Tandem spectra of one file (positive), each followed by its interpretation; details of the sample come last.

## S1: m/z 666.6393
648.6269 : 1.00 [C42H82NO3+]; 666.6426 : 0.66 [C42H84NO4+ precursor]; 630.6223 : 0.25 [C42H80NO2+]; 264.2659 : 0.20; 369.3482 : 0.09; 339.2866 : 0.06; 631.5750 : 0.05; 252.2677 : 0.05 [C17H34N+]; 631.5547 : 0.05; 618.6204 : 0.05 [C41H80NO2+]; 649.6078 : 0.04; 554.3322 : 0.04; 498.2707 : 0.03; 649.5629 : 0.03; 631.5377 : 0.03
Likely the lipid Cer 42:1;O3 (C42H83NO4, [M+H]+). A better scan would help confirm this. Retention time: 8.7 min.

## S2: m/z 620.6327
620.6331 : 1.00 [C41H82NO2+ precursor]; 602.6193 : 0.27; 266.2835 : 0.17 [C18H36N+]; 354.3735 : 0.08 [C23H48NO+]; 284.2937 : 0.03 [C18H38NO+]
Ion formula C41H82NO2+; adduct and structure open. Class: Sphingolipids. Retention time: 8.8 min.
Candidates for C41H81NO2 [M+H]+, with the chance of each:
- CCCCCCCCCCCCCC=CC(O)C(C)NC(=O)CCCCCCCCCCCCCCCCCCCCCC (in silico): 21%
- not listed: 79%

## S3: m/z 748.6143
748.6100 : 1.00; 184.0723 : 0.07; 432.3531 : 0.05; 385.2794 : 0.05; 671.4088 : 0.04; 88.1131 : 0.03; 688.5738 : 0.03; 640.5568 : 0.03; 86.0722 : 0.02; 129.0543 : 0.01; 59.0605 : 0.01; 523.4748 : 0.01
Fragments with one fitting formula: 88.1131 C5H14N+, 59.0605 C2H7N2+. No formula scored well. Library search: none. Retention time: 9.0 min.

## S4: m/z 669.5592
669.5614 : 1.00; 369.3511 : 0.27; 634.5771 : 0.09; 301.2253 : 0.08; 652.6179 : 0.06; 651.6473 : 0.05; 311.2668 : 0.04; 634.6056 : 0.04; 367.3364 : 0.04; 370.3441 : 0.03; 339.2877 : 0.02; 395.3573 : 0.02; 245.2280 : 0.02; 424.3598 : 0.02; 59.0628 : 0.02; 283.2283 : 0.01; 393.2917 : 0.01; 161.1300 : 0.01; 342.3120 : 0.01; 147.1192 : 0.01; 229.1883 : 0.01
Ion formula probably C47H73O2+. A better scan would help confirm this. Retention time: 9.0 min.

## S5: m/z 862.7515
862.7397 : 1.00; 827.7092 : 0.52 [C53H95O6+]; 601.5175 : 0.11 [C39H69O4+]; 549.4879 : 0.10 [C35H65O4+]; 573.4840 : 0.08; 571.4736 : 0.08; 575.5051 : 0.07 [C37H67O4+]; 780.5524 : 0.06; 563.4581 : 0.06 [C34H61NO5+•]; 545.4496 : 0.05; 809.7038 : 0.05 [C53H93O5+]; 603.5318 : 0.04; 589.4766 : 0.03; 261.2223 : 0.03 [C18H29O+]; 845.7131 : 0.03; 565.4797 : 0.03; 547.4654 : 0.03; 574.5053 : 0.02 [C33H68NO6+]; 599.4917 : 0.02 [C35H67O7+]; 804.5524 : 0.02
Ion formula probably C53H100NO7+. Retention time: 9.0 min.

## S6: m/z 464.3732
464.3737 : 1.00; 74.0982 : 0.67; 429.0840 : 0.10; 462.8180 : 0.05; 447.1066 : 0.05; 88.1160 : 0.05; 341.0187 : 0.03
Ion formula probably C28H50NO4+. A better scan would help confirm this. Retention time: 9.0 min.

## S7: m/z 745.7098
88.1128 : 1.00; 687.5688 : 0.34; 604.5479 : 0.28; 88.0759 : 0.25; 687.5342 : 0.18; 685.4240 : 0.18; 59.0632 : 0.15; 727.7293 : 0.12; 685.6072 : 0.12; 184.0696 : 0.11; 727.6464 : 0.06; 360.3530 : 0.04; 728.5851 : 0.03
Fragments with one fitting formula: 88.1128 C5H14N+, 88.0759 C4H10NO+. No formula scored well. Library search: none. Retention time: 9.2 min.

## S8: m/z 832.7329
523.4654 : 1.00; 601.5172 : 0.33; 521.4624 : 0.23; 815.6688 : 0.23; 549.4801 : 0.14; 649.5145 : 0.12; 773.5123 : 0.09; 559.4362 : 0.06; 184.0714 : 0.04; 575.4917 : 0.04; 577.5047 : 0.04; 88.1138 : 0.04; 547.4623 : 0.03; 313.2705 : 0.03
Ion formula probably C52H98NO6+. A better scan would help confirm this. Retention time: 9.4 min.

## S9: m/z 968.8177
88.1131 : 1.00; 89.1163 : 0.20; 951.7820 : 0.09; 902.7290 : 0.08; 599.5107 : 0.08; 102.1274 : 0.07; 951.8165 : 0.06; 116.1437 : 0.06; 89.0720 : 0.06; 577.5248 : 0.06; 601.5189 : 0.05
Fragments with one fitting formula: 116.1437 C7H18N+, 102.1274 C6H16N+. No formula scored well. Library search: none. Retention time: 10.1 min.

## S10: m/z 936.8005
936.7996 : 1.00 [C60H106NO6+ precursor]; 591.5322 : 0.16; 854.7262 : 0.11 [C54H96NO6+]; 589.5170 : 0.07 [C38H69O4+]; 919.7717 : 0.05 [C60H103O6+]; 649.5184 : 0.05 [C43H69O4+]; 637.5173 : 0.04 [C42H69O4+]; 615.5271 : 0.02; 918.8561 : 0.02; 639.5404 : 0.01; 577.5176 : 0.01 [C37H69O4+]; 632.6350 : 0.01 [C42H82NO2+]; 617.5530 : 0.01 [C40H73O4+]; 311.2388 : 0.01 [C22H31O+]; 901.7734 : 0.01; 603.5363 : 0.01; 663.5314 : 0.01; 639.5187 : 0.01; 313.2528 : 0.01; 575.4945 : 0.01
Ion formula C60H106NO6+; adduct and structure open. Class: Glycerolipids. Retention time: 10.3 min.

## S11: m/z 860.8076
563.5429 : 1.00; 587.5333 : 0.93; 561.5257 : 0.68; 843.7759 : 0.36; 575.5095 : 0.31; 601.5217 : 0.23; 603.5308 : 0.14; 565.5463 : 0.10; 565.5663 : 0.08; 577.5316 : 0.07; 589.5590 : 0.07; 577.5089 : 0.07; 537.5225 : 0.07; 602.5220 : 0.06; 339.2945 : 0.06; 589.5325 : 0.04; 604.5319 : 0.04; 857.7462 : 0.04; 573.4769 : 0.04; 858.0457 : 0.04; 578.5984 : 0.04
Ion formula probably C55H106NO5+. This ion alone may not settle the call. Retention time: 10.8 min.

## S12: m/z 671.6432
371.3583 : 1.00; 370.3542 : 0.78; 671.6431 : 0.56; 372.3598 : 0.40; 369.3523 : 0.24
Ion formula probably C44H83N2O2+. This ion alone may not settle the call. Retention time: 10.9 min.

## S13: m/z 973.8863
973.8950 : 1.00 [C61H117N2O6+ precursor]; 674.6148 : 0.24; 604.5334 : 0.10 [C38H70NO4+]; 673.6111 : 0.10; 603.5344 : 0.06; 956.8679 : 0.02 [C61H114NO6+]; 676.6265 : 0.01 [C43H82NO4+]; 660.5978 : 0.01; 659.5936 : 0.01
Ion formula probably C61H117N2O6+. This ion alone may not settle the call. Retention time: 11.1 min.

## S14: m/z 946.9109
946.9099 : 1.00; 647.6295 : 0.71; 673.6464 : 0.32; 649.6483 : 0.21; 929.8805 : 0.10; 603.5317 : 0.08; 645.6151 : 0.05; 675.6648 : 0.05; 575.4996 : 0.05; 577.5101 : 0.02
No formula scored well. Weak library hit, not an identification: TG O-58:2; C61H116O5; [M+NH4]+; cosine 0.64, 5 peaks. Retention time: 11.7 min.

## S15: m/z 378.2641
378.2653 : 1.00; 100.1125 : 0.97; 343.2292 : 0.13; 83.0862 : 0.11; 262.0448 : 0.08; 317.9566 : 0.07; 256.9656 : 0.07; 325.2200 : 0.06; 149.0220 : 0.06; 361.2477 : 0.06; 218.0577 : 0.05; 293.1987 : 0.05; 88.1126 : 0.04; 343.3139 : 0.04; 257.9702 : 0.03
Neutral losses: H2O + NH3 to 343.2292. Fragments with one fitting formula: 100.1125 C6H14N+, 83.0862 C6H11+. Tentative formulas, best first: C22H36NO4+ (37% of fragment height). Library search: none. Retention time: 12.0 min.

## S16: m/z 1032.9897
1032.9894 : 1.00 [C66H130NO6+ precursor]; 759.7194 : 0.18; 733.7057 : 0.16 [C48H93O4+]; 577.5174 : 0.14 [C37H69O4+]; 731.6913 : 0.02 [C48H91O4+]; 605.5505 : 0.01 [C39H73O4+]; 661.6073 : 0.01; 675.6276 : 0.01 [C44H83O4+]; 633.5811 : 0.01; 703.6595 : 0.01; 999.8057 : 0.01
Ion formula C66H130NO6+; adduct and structure open. Retention time: 12.3 min.

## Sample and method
Source: Homo sapiens
Method: reversed-phase LC-MS QTOF positive mode
Material: plasma
Neuropathy: Neuropathy
Clinical group: Diabetic
Study: Metabolomics Workbench ST000744 - GNPS - Metabolomics of intensive weight management clinic (IWMC) weight loss
